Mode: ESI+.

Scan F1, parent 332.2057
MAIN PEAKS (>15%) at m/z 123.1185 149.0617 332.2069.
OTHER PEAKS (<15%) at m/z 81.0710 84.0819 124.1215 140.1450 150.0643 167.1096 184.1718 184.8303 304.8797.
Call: Ion formula probably C16H30NO6+. A better scan would help confirm this. Eluted at 1.7 min.

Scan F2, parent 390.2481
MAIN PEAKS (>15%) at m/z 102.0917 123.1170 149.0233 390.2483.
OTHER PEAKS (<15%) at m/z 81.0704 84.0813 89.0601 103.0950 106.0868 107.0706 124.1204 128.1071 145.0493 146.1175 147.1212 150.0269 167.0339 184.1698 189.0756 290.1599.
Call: Likely formula C19H35NO7 ([M+H]+, ion C19H36NO7+). Eluted at 1.7 min.
Structure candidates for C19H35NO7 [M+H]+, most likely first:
CC1(C)CC(OC(=O)CCC(=O)OCCOCCO)CC(C)(C)N1CCO (in silico), p=0.16
other, p=0.84
Peak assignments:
81.0704: C6H9+
84.0813: C5H10N+
102.0917: C5H12NO+
146.1175: C7H16NO2+
149.0233: C8H5O3+
167.0339: C8H7O4+
189.0756: C8H13O5+
390.2483: C19H36NO7+ precursor

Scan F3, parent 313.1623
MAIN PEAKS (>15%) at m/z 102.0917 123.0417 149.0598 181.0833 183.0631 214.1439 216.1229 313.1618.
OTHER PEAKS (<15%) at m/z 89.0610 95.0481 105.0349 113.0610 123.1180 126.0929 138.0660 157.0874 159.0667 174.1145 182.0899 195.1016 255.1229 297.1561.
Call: Ion formula probably C14H26NaO6+. A better scan would help confirm this. Eluted at 1.7 min.
Peak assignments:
89.0610: C4H9O2+
95.0481: C4H8NaO+
113.0610: C6H9O2+
123.0417: C5H8NaO2+ loss of C9H18O4
149.0598: C9H9O2+ loss of C5H17NaO4
159.0667: C7H11O4+ loss of C7H15NaO2
181.0833: C8H14NaO3+ loss of C6H12O3
183.0631: C7H12NaO4+ loss of C7H14O2
195.1016: C11H15O3+ loss of C3H11NaO3
313.1618: C14H26NaO6+ precursor

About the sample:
Listed for the study as a whole: Homo sapiens, environmental samples
Mass spectrometer: Orbitrap (Q-Exactive)
Study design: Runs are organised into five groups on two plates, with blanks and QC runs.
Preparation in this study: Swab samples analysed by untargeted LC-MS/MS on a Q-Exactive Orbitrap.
Material: swab
